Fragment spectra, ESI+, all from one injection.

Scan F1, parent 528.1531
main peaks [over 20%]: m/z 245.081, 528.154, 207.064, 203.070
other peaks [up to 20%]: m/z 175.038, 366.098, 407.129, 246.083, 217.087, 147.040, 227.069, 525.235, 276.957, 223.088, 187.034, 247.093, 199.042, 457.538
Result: Likely formula C23H29NO11S ([M+H]+, ion C23H30NO11S+). This scan alone may not settle the call. Estimated probability 0.75. Eluted at 127 s.
Fragment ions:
- 175.038 C10H7O3+
- 203.070 C12H11O3+
- 207.064 C11H11O4+
- 217.087 C10H17O3S+
- 227.069 C14H11O3+
- 366.098 C17H20NO6S+ loss of C6H10O5
- 407.129 C20H23O9+ loss of C3H7NO2S
- 528.154 precursor
Possible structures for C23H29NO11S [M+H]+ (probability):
- 14% CC1(C)Oc2ccc3ccc(=O)oc3c2C(SCC(N)C(=O)O)C1OC1OC(CO)C(O)C(O)C1O (in silico)
- 86% other

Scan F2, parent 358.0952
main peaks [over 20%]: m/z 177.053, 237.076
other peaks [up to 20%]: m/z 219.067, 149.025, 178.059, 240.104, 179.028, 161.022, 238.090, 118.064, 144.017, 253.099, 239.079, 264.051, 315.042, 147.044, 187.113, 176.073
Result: Tentative composition C15H20NO7S+. Estimated probability 0.85. Eluted at 137 s.
Fragment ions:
- 118.064 C8H8N+
- 147.044 C9H7O2+
- 149.025 C5H9O3S+
- 161.022 C9H5O3+ loss of C6H15NO4S
- 176.073 C7H14NO2S+ loss of C8H6O5
- 177.053 C10H9O3+ loss of C5H11NO4S
- 219.067 C9H15O4S+ loss of C6H5NO3
- 240.104 C12H18NO2S+ loss of C3H2O5

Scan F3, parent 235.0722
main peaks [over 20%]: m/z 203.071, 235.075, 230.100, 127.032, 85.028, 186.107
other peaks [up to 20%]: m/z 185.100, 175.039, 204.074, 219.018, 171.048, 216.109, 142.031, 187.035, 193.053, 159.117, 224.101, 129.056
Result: Small ions: 85.028 C4H5O2+. Eluted at 128 s.

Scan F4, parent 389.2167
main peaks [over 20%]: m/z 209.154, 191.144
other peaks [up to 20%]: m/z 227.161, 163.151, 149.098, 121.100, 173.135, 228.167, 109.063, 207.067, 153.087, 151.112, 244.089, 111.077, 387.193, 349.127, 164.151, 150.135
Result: Likely formula C19H32O8 ([M+H]+, ion C19H33O8+). Estimated probability 0.83. Eluted at 124 s.
Fragment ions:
- 109.063 C7H9O+
- 121.100 C9H13+
- 151.112 C10H15O+
- 209.154 C13H21O2+ loss of C6H12O6
- 227.161 C13H23O3+ loss of C6H10O5

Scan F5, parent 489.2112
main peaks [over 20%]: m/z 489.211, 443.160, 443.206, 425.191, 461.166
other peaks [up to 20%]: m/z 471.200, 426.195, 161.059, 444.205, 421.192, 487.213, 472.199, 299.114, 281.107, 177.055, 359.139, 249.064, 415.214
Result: Tentative composition C26H33O9+. Eluted at 133 s.

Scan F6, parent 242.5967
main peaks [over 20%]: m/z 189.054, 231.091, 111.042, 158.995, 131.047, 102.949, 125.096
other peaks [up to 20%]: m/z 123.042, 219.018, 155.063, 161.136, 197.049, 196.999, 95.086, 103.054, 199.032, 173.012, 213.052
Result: Not annotated. Eluted at 140 s.

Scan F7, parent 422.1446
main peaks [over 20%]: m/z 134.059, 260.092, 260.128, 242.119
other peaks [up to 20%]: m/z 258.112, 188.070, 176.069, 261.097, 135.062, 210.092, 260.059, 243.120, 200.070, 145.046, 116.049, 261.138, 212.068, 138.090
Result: Tentative composition C20H24NO9+. This scan alone may not settle the call. Estimated probability 0.77. Eluted at 130 s.
Fragment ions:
- 116.049 C8H6N+
- 134.059 C8H8NO+
- 138.090 C8H12NO+
- 176.069 C10H10NO2+
- 188.070 C11H10NO2+
- 200.070 C12H10NO2+
- 210.092 C14H12NO+
- 242.119 C15H16NO2+ loss of C5H8O7
- 258.112 C15H16NO3+ loss of C5H8O6
- 260.092 C14H14NO4+ loss of C6H10O5
- 260.128 C15H18NO3+ loss of C5H6O6

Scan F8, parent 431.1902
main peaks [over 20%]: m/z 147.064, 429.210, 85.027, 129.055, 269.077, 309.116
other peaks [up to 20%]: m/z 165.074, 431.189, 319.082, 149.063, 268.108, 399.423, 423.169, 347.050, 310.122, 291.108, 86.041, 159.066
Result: Tentative composition C20H31O10+. This scan alone may not settle the call. Eluted at 129 s.

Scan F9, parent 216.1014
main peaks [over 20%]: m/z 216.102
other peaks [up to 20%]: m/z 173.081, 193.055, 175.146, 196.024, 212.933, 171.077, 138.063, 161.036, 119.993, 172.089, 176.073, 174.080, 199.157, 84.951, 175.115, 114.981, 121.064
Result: Tentative composition C13H14NO2+. Eluted at 109 s.

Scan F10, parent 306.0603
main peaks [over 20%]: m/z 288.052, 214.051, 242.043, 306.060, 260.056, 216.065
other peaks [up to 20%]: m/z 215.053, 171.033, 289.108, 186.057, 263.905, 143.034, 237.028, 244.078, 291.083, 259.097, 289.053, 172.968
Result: Tentative composition C14H12NO7+. This scan alone may not settle the call. Estimated probability 0.80. Eluted at 118 s.
Fragment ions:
- 143.034 C6H7O4+ loss of C8H5NO3
- 214.051 C12H8NO3+ loss of C2H4O4
- 216.065 C12H10NO3+ loss of C2H2O4
- 242.043 C13H8NO4+ loss of CH2O2 + H2O
- 260.056 C13H10NO5+ loss of CH2O2
- 306.060 precursor

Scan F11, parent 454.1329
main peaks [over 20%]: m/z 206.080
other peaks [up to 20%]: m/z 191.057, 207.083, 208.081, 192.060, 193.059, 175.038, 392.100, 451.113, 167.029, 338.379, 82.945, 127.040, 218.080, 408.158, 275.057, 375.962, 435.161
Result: Tentative composition C20H24NO11+. Estimated probability 0.81. Eluted at 137 s.
Fragment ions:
- 206.080 C11H12NO3+

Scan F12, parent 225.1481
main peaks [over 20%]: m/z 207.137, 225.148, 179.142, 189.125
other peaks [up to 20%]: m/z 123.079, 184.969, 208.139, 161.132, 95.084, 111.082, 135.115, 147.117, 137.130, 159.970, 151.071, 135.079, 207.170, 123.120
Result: Likely formula C13H20O3 ([M+H]+, ion C13H21O3+). This scan alone may not settle the call. Estimated probability 0.75. Eluted at 135 s.
Fragment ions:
- 95.084 C7H11+ loss of C6H10O3
- 123.079 C8H11O+ loss of C5H10O2
- 135.079 C9H11O+ loss of C4H10O2
- 147.117 C11H15+ loss of C2H6O3
- 161.132 C12H17+ loss of CH2O2 + H2O
- 179.142 C12H19O+ loss of CH2O2
- 207.137 C13H19O2+ loss of H2O
- 225.148 precursor
Possible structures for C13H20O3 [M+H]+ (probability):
- 18% Cadopherone D, CCC(C)C1=C2C(=O)OCC2C(C)C(C)O1
- 9% CC(=O)C=CC12OC1(C)CC(O)CC2(C)C
- 9% Cadopherone A, CCC(C)C1=C2C(=O)OC(C)C(C)C2CO1
- 64% other

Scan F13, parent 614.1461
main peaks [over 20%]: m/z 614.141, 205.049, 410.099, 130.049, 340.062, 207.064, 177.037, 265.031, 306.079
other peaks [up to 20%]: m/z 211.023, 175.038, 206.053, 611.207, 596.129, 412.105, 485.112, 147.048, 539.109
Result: Mass differences fit H2O to 596.129, C2H5NO2 to 539.109. Formula candidates: C24H28N3O16+ (92% of fragment height). Eluted at 136 s.

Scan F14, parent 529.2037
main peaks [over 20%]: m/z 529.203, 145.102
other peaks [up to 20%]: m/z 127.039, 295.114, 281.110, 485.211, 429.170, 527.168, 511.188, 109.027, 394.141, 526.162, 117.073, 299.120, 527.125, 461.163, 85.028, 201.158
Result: Tentative composition C26H34NaO10+. This scan alone may not settle the call. Estimated probability 0.79. Eluted at 133 s.
Fragment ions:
- 85.028 C4H5O2+
- 127.039 C6H7O3+
- 145.102 C11H13+
- 485.211 C25H34NaO8+ loss of CO2
- 511.188 C26H32NaO9+ loss of H2O
- 529.203 precursor

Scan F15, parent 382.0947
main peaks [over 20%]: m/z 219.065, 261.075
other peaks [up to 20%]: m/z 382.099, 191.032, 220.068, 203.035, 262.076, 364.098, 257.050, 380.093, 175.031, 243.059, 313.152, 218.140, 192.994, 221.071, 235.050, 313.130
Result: Tentative composition C17H20NO7S+. Estimated probability 0.78. Eluted at 113 s.
Fragment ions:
- 191.032 C10H7O4+ loss of C7H13NO3S
- 203.035 C8H11O4S+ loss of C9H9NO3
- 219.065 C12H11O4+ loss of C5H9NO3S
- 261.075 C14H13O5+ loss of C3H7NO2S

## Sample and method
Source: Citrus sinensis
MS platform: maXis 4G
Preparation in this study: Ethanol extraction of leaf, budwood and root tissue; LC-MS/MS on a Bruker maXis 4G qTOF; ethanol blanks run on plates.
Strain: Ruby Red scion
Genotype: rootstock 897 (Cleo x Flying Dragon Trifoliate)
Disease rating: 4.5
Health: Sick
Extract: ethanol
Material: Roots
Setting: orchard grove
Data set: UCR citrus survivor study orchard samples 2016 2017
